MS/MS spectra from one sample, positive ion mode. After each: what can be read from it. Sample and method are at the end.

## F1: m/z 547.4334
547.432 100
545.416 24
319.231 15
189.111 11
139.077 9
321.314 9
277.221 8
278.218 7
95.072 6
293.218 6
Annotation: Best ion formula, uncertain: C32H60NaO5+. This ion alone may not settle the call. tR 9.0 min.

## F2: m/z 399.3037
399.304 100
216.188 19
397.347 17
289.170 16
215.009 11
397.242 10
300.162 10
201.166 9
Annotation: Best ion formula, uncertain: C28H40Na+. This ion alone may not settle the call. tR 9.0 min.

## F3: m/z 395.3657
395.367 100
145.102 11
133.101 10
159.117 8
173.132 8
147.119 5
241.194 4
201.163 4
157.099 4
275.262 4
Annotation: Best ion formula, uncertain: C29H47+. Likely class: Steroids and steroid derivatives. tR 8.5 min.
Annotated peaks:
- 133.101 C10H13+
- 145.102 C11H13+
- 159.117 C12H15+
- 173.132 C13H17+
- 201.163 C15H21+
- 241.194 C18H25+
- 395.367 C29H47+ precursor
Candidates, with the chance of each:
- Ikshusterol, CCC(CCC(C)C1CCC2C3C(O)C=C4CC(O)CCC4(C)C3CCC12C)C(C)C as [M+H-2H2O]+, p=0.19
- Stigmast-4-ene-3,6-diol, CCC(CCC(C)C1CCC2C3CC(O)C4=CC(O)CCC4(C)C3CCC12C)C(C)C as [M+H-2H2O]+, p=0.04
- CCC(CCC(C)C1CCC2C3C=CC4=CC=CCC4(C)C3CCC12C)C(C)C as [M+H]+, p=0.04
- none of these, p=0.73

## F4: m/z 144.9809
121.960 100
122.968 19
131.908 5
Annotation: Best ion formula, uncertain: C5H2N2NaS+. A better scan would help confirm this. Some main peaks are unassigned, so the spectrum may be mixed. tR 9.2 min.

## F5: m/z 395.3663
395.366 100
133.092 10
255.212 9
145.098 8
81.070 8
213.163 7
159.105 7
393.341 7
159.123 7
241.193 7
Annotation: Best ion formula, uncertain: C29H47+. A better scan would help confirm this. tR 8.5 min.

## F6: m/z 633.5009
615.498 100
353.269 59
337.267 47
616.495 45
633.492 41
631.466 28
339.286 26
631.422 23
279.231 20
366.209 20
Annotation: Best ion formula, uncertain: C39H69O6+. A better scan would help confirm this. Some main peaks are unassigned, so the spectrum may be mixed. tR 8.6 min.

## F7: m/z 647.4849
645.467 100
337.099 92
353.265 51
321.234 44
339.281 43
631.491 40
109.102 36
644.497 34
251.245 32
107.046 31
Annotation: Low-mass fragments fit 109.102 C8H13+. tR 8.9 min.

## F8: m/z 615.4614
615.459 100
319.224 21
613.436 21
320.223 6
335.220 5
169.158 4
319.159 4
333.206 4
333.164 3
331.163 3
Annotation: Best ion formula, uncertain: C36H64NaO6+. This ion alone may not settle the call. tR 8.6 min.

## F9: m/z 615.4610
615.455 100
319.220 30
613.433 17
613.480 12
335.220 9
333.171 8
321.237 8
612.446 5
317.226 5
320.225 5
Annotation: Best ion formula, uncertain: C36H64NaO6+. This ion alone may not settle the call. tR 8.6 min.

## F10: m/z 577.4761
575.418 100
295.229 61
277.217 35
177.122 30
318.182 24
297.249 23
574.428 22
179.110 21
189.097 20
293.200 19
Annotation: Best ion formula, uncertain: C36H65O5+. A better scan would help confirm this. Some main peaks are unassigned, so the spectrum may be mixed. tR 8.8 min.

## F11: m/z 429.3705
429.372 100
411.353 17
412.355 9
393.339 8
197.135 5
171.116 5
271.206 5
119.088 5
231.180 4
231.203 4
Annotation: Best ion formula, uncertain: C29H49O2+. A better scan would help confirm this. tR 8.6 min.

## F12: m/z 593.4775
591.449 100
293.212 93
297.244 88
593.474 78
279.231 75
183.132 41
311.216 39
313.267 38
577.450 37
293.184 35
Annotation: Best ion formula, uncertain: C36H65O6+. A better scan would help confirm this. tR 8.7 min.

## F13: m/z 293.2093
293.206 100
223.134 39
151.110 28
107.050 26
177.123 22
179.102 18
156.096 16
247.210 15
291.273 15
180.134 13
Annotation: No confident match or formula. tR 8.6 min.

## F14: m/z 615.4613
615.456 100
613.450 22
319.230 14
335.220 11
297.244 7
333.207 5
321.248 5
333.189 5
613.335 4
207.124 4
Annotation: Best ion formula, uncertain: C36H64NaO6+. This ion alone may not settle the call. tR 8.6 min.

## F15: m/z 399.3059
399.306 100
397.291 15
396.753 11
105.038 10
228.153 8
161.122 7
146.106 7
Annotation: Best ion formula, uncertain: C28H40Na+. This ion alone may not settle the call. tR 9.2 min.

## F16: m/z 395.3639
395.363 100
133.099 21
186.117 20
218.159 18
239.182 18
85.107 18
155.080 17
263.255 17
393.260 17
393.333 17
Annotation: Best ion formula, uncertain: C29H47+. A better scan would help confirm this. Some main peaks are unassigned, so the spectrum may be mixed. tR 9.1 min.

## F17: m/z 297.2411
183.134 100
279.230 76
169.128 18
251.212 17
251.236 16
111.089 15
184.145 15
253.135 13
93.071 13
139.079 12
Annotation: Best ion formula, uncertain: C18H33O3+. A better scan would help confirm this. Some main peaks are unassigned, so the spectrum may be mixed. tR 9.1 min.

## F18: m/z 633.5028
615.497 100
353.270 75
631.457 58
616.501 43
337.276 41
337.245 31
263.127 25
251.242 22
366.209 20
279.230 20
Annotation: Best ion formula, uncertain: C39H69O6+. A better scan would help confirm this. tR 8.6 min.
Annotated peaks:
- 263.127 C15H19O4+
- 279.230 C18H31O2+
- 337.276 C21H37O3+
- 353.270 C21H37O4+
- 615.497 C39H67O5+ (loss of H2O)

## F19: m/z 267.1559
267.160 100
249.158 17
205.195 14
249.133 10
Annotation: Best ion formula, uncertain: C15H23O4+. A better scan would help confirm this. tR 8.8 min.

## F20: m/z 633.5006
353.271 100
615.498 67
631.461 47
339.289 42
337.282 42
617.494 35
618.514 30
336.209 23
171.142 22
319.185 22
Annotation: Best ion formula, uncertain: C39H69O6+. A better scan would help confirm this. tR 8.7 min.

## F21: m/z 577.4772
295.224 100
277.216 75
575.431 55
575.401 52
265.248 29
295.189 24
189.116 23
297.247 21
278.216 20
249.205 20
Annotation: Best ion formula, uncertain: C36H65O5+. A better scan would help confirm this. Some main peaks are unassigned, so the spectrum may be mixed. tR 8.8 min.

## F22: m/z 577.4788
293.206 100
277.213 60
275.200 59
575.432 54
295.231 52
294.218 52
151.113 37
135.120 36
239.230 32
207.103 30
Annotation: Best ion formula, uncertain: C36H65O5+. A better scan would help confirm this. Some main peaks are unassigned, so the spectrum may be mixed. tR 8.7 min.

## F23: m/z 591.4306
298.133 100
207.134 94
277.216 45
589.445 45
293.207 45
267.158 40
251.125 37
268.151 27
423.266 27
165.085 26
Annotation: No annotation. tR 8.7 min.

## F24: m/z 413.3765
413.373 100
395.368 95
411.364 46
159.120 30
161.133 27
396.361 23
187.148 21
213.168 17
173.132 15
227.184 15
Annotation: Losses from the precursor: H2O to 395.368. Low-mass fragments fit 161.133 C12H17+. tR 8.4 min.

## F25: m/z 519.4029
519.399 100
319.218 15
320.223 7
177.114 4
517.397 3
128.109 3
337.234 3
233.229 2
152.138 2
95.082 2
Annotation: Best ion formula, uncertain: C30H56NaO5+. This ion alone may not settle the call. tR 8.7 min.

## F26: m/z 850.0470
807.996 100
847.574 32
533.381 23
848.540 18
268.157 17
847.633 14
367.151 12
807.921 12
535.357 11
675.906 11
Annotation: Losses from the precursor: C3H6 to 807.996. tR 8.6 min.

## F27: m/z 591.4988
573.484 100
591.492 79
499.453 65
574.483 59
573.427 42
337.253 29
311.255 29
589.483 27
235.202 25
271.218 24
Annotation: Best ion formula, uncertain: C37H67O5+. Some main peaks are unassigned, so the spectrum may be mixed. tR 9.1 min.

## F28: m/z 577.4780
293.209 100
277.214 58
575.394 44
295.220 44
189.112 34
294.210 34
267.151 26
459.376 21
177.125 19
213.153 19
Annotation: Best ion formula, uncertain: C36H65O5+. A better scan would help confirm this. Some main peaks are unassigned, so the spectrum may be mixed. tR 8.6 min.

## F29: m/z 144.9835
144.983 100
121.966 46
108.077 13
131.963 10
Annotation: Best ion formula, uncertain: C5H2N2NaS+. tR 8.8 min.

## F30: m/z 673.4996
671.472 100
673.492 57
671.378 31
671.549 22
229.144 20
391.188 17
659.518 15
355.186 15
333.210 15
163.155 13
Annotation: Low-mass fragments fit 163.155 C6H19N4O+. tR 9.0 min.

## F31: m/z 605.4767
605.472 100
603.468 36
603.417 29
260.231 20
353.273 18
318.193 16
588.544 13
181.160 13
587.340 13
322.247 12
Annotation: Unknown. tR 9.1 min.

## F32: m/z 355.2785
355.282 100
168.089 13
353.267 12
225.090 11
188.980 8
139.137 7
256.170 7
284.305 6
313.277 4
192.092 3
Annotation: Best ion formula, uncertain: C19H40NaO4+. May be an in-source fragment. tR 8.8 min.

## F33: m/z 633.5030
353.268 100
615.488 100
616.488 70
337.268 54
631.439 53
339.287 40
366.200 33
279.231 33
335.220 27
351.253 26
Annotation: [M+H]+ of C34H68N2O8; probably rhizochalin, CC(N)C(O)CCCCCCCC(=O)CCCCCCCCCCCCCCC(OC1OC(CO)C(O)C(O)C1O)C(C)N or a near isomer. tR 8.5 min.
Annotated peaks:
- 279.231 C18H31O2+
- 337.268 C16H37N2O5+
- 339.287 C21H39O3+
- 353.268 C16H37N2O6+
- 615.488 C34H67N2O7+ (loss of H2O)
Candidates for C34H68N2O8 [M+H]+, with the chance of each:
- rhizochalin, CC(N)C(O)CCCCCCCC(=O)CCCCCCCCCCCCCCC(OC1OC(CO)C(O)C(O)C1O)C(C)N, p=0.71
- none of these, p=0.29

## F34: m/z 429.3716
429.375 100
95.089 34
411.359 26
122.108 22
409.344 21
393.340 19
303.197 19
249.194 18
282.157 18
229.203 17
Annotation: Best ion formula, uncertain: C29H49O2+. Some main peaks are unassigned, so the spectrum may be mixed. tR 8.8 min.

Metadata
Source: Homo sapiens
Instrument: maXis
Study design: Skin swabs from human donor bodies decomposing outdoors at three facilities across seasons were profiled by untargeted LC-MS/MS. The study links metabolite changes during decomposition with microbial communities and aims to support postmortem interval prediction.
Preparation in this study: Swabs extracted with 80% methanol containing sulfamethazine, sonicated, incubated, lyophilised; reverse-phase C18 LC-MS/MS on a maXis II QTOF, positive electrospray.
Sample metadata: method: reverse phase C18, positive ESI, maXis II; extract: 80% methanol; material: skin swab; treatment: decomposition of donor body outdoors; clinical group: deceased
Study: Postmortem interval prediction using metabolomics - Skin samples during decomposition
